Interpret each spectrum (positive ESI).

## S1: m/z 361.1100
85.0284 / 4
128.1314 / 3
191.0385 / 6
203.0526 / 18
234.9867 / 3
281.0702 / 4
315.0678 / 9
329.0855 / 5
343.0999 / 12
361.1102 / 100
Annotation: Ion C13H22NaO10+, likely [M+Na]+ of C13H22O10; structure open. Observed at 0.4 min.
Fragment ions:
- 85.0284 = C4H5O2+
- 203.0526 = C6H12NaO6+ (C7H10O4 lost)
- 315.0678 = C11H16NaO9+ (C2H6O lost)
- 343.0999 = C13H20NaO9+ (H2O lost)
- 361.1102 = C13H22NaO10+ precursor

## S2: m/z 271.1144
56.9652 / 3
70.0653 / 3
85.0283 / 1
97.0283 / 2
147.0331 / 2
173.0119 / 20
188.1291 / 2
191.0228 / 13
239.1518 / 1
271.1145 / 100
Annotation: By mass alone: 85.0283 C4H5O2+, 70.0653 C4H8N+. Possible markers: 70.0653 (proline immonium). No confident formula. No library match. Observed at 0.4 min.

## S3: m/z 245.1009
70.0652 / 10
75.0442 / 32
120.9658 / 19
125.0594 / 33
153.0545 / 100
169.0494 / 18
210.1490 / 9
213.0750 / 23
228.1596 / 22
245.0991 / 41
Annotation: Ion C11H17O6+, likely [M+H]+ of C11H16O6; structure open. Observed at 0.4 min.
Fragment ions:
- 75.0442 = C3H7O2+ (C8H10O4 lost)
- 125.0594 = C7H9O2+ (C4H8O4 lost)
- 153.0545 = C8H9O3+ (C3H8O3 lost)
- 169.0494 = C8H9O4+ (C3H8O2 lost)
- 213.0750 = C10H13O5+ (CH4O lost)
- 245.0991 = C11H17O6+ precursor

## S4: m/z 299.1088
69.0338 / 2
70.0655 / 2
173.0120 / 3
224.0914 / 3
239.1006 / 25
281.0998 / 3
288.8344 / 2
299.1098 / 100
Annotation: Neutral losses: H2O to 281.0998. By mass alone: 70.0655 C4H8N+, 69.0338 C4H5O+. No confident formula. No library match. Observed at 0.4 min.

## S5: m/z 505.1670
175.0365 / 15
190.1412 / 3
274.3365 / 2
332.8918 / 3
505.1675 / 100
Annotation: Tentative composition C23H30NaO11+. Observed at 0.7 min.
Fragment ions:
- 175.0365 = C8H8NaO3+
- 505.1675 = C23H30NaO11+ precursor

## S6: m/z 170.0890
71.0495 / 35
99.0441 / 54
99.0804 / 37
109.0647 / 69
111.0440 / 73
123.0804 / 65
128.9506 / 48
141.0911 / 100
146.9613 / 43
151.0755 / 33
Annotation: The ion is C9H13O3+. The selected precursor is its M+1 isotope peak. Observed at 0.7 min.

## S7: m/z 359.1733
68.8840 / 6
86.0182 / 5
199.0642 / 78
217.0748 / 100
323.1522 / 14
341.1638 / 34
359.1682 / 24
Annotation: Neutral losses: H2O to 341.1638, 2 H2O to 323.1522. No confident formula. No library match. Observed at 0.8 min.

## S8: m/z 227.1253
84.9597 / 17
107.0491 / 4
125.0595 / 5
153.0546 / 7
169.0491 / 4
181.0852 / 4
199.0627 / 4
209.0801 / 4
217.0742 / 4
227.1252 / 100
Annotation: By mass alone: 153.0546 C8H9O3+. No confident formula. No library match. Observed at 0.9 min.

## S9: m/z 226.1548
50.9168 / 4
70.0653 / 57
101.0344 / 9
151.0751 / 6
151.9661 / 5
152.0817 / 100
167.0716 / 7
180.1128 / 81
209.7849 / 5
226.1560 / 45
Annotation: Tentative composition C11H20N3O2+. Observed at 1.0 min.
Fragment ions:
- 70.0653 = C4H8N+ (C7H12N2O2 lost)
- 101.0344 = C3H5N2O2+ (C8H15N lost)
- 151.0751 = C9H11O2+ (C2H9N3 lost)
- 152.0817 = C7H10N3O+ (C4H10O lost)
- 180.1128 = C9H14N3O+ (C2H6O lost)
- 226.1560 = C11H20N3O2+ precursor

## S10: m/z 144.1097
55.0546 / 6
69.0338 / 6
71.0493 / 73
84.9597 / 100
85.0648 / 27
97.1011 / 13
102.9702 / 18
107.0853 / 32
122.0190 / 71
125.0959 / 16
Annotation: No confident formula. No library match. Observed at 1.0 min.

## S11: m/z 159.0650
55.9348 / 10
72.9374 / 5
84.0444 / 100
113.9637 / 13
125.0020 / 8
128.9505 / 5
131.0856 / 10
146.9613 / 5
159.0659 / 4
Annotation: Tentative composition C7H11O4+. Some main peaks are unassigned, so the spectrum may be mixed. Observed at 1.2 min.

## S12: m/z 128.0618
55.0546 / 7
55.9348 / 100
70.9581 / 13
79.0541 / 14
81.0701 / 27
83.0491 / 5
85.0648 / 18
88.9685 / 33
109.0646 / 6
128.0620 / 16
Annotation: No confident formula. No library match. Observed at 1.6 min.

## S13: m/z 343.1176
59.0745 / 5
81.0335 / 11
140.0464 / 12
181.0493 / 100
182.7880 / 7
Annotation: Formula candidates: C19H19O6+ (78% of fragment height). If right, neutral C19H18O6, [M+H]+. Under C19H19O6+: fragments: 181.0493 C9H9O4+, 81.0335 C5H5O+. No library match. Observed at 1.8 min.

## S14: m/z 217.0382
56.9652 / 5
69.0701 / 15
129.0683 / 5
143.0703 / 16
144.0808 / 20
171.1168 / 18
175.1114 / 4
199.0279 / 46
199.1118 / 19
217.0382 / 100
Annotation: Neutral losses: H2O to 199.0279. By mass alone: 69.0701 C5H9+. No confident formula. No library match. Observed at 1.9 min.

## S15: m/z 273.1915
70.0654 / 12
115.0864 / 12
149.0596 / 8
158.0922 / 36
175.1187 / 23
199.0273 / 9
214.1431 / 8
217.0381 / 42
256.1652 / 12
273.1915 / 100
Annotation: Ion C12H25N4O3+, likely [M+H]+ of C12H24N4O3; structure open. Observed at 2.1 min.
Fragment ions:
- 70.0654 = C4H8N+
- 115.0864 = C5H11N2O+ (C7H14N2O2 lost)
- 149.0596 = C9H9O2+ (C3H16N4O lost)
- 158.0922 = C6H12N3O2+ (C6H13NO lost)
- 175.1187 = C6H15N4O2+ (C6H10O lost)
- 214.1431 = C11H20NO3+ (CH5N3 lost)
- 256.1652 = C12H22N3O3+ (NH3 lost)
- 273.1915 = C12H25N4O3+ precursor

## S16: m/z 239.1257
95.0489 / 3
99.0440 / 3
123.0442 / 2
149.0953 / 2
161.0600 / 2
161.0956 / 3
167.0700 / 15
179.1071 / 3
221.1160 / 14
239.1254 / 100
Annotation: Neutral losses: H2O to 221.1160. By mass alone: 161.0956 C11H13O+, 99.0440 C5H7O2+, 95.0489 C6H7O+. No confident formula. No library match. Observed at 2.1 min.

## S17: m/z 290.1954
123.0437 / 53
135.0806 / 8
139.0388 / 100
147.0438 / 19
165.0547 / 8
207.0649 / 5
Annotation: Tentative composition C14H28NO5+. This scan alone may not settle the call. Observed at 2.1 min.
Fragment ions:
- 123.0437 = C7H7O2+ (C7H21NO3 lost)
- 139.0388 = C7H7O3+ (C7H21NO2 lost)
- 147.0438 = C9H7O2+ (C5H21NO3 lost)

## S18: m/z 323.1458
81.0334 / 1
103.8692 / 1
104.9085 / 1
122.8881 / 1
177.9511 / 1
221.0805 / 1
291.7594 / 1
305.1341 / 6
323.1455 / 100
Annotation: Tentative composition C15H24NaO6+. Observed at 2.2 min.

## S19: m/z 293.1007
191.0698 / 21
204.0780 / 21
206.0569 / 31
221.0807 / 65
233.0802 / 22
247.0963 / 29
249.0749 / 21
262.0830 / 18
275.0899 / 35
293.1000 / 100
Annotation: Neutral losses: H2O to 275.0899, CH2O2 to 247.0963, C2H4O2 to 233.0802. No confident formula. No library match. Observed at 2.2 min.

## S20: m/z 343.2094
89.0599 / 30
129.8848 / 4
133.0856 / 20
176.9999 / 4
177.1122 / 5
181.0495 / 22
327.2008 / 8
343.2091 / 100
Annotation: By mass alone: 133.0856 C6H13O3+, 89.0599 C4H9O2+. Possible markers: 133.0856 (polyethylene glycol unit), 89.0599 (polyethylene glycol unit). No confident formula. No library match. Observed at 2.3 min.

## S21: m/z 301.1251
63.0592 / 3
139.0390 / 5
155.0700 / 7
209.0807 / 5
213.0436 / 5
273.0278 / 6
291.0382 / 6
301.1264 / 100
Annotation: Tentative composition C12H22NaO7+. Another ion of the same compound would help confirm this. Observed at 2.3 min.

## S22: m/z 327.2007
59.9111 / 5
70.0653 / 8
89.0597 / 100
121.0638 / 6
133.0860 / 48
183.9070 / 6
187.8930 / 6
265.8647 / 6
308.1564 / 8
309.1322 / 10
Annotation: Likely heptaethylene glycol, OCCOCCOCCOCCOCCOCCOCCO (C14H30O8, [M+H]+). This scan alone may not settle the call. Observed at 2.3 min.
Chance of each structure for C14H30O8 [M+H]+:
- 89% heptaethylene glycol, OCCOCCOCCOCCOCCOCCOCCO
- 11% something else
Fragment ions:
- 89.0597 = C4H9O2+ (*CCOCCO)
- 121.0638 = C8H9O+
- 133.0860 = C6H13O3+ (*CCOCCOCCO)

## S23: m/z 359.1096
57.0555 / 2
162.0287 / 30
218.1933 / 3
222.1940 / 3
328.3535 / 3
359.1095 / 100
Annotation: Formula candidates: C17H20NaO7+ (47% of fragment height). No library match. Observed at 2.4 min.

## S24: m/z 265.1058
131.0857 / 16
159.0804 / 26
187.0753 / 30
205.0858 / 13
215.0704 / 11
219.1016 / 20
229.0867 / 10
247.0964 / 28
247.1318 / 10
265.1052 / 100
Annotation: Neutral losses: H2O to 247.0964, CH2O2 to 219.1016, C2H4O2 to 205.0858. Formula candidates: C14H17O5+ (86% of fragment height). Under C14H17O5+: assigned ions: 247.0964 C14H15O4+, 229.0867 C14H13O3+, 219.1016 C13H15O3+, 215.0704 C13H11O3+, 205.0858 C12H13O3+, 187.0753 C12H11O2+, 159.0804 C11H11O+, 131.0857 C10H11+. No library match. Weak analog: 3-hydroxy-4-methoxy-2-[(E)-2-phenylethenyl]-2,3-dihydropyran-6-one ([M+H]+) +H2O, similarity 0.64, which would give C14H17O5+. Observed at 2.4 min.

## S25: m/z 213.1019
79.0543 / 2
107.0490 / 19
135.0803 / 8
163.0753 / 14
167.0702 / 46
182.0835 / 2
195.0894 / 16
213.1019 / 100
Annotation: Tentative composition C13H13N2O+. Observed at 2.5 min.

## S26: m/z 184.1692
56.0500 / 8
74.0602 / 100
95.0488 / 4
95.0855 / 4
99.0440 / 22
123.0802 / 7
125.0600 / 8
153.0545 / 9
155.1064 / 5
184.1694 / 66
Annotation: Ion C11H22NO+, likely [M+H]+ of C11H21NO; structure open. Observed at 2.5 min.
Fragment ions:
- 56.0500 = C3H6N+ (C8H16O lost)
- 74.0602 = C3H8NO+ (C8H14 lost)
- 95.0488 = C6H7O+ (C5H15N lost)
- 95.0855 = C7H11+ (C4H11NO lost)
- 184.1694 = C11H22NO+ precursor

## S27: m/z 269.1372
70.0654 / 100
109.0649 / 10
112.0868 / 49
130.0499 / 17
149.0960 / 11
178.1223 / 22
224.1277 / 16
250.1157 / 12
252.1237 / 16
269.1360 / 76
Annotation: By mass alone: 149.0960 C10H13O+, 112.0868 C5H10N3+, 109.0649 C7H9O+, 70.0654 C4H8N+. Possible markers: 70.0654 (proline immonium). No confident formula. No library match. Observed at 2.5 min.

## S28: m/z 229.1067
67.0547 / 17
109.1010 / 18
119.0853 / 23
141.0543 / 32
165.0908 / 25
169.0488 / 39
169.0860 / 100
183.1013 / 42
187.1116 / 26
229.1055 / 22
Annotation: Ion C11H17O5+, likely [M+H]+ of C11H16O5; structure open. Observed at 2.6 min.
Fragment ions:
- 67.0547 = C5H7+ (C6H10O5 lost)
- 109.1010 = C8H13+ (C3H4O5 lost)
- 119.0853 = C9H11+ (C2H6O5 lost)
- 141.0543 = C7H9O3+ (C4H8O2 lost)
- 165.0908 = C10H13O2+ (CH2O2 + H2O lost)
- 169.0488 = C8H9O4+ (C3H8O lost)
- 169.0860 = C9H13O3+ (C2H4O2 lost)
- 183.1013 = C10H15O3+ (CH2O2 lost)
- 229.1055 = C11H17O5+ precursor

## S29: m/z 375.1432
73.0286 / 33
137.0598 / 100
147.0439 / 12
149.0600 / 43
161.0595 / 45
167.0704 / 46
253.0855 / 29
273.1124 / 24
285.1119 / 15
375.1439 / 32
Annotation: Tentatively COc1cc(C2Oc3c(OC)cc(C(=O)CCO)cc3C2CO)ccc1O or a related isomer (C20H22O7, [M+H]+). Observed at 2.6 min.
Chance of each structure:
- 38% COc1cc(C2Oc3c(OC)cc(C(=O)CCO)cc3C2CO)ccc1O as [M+H]+
- 4% COc1cc(C(O)C(CO)Oc2ccc(C(=O)CCO)cc2OC)ccc1O as [M+H-H2O]+
- 58% something else
Fragment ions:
- 73.0286 = C3H5O2+
- 137.0598 = C8H9O2+
- 147.0439 = C9H7O2+
- 149.0600 = C9H9O2+
- 161.0595 = C10H9O2+
- 167.0704 = C9H11O3+
- 253.0855 = C16H13O3+ (C4H10O4 lost)
- 273.1124 = C16H17O4+ (C4H6O3 lost)
- 285.1119 = C17H17O4+ (C3H6O3 lost)
- 375.1439 = C20H23O7+ precursor

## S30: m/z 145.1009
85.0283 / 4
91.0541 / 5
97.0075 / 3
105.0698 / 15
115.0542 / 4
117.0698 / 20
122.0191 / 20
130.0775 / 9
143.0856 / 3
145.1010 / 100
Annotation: The ion is C11H13+. Observed at 2.6 min.
Chance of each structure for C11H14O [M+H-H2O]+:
- 4% 4-methyl-1,2,3,4-tetrahydronaphthalen-1-ol, CC1CCC(O)c2ccccc21
- 4% 1-methyl-3,4-dihydro-2H-naphthalen-1-ol, CC1(O)CCCc2ccccc21
- 3% 2,2-dimethyl-1,3-dihydroinden-1-ol, CC1(C)Cc2ccccc2C1O
- 89% something else
Fragment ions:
- 91.0541 = C7H7+ (C4H6 lost)
- 105.0698 = C8H9+ (C3H4 lost)
- 115.0542 = C9H7+ (C2H6 lost)
- 117.0698 = C9H9+ (C2H4 lost)
- 130.0775 = C10H10+•
- 145.1010 = C11H13+ precursor

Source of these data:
Sample origin: Homo sapiens
Instrument: Q Exactive
Run details: treatment: sleep restriction/sleep loss; method: C18 reverse phase, positive mode, Q Exactive; time: visit 1; material: stool; extract: ethanol-water (9:1)
Dataset: ONR Primary - Stool
Tags: metabolomics, GNPS, Humans, Sleep
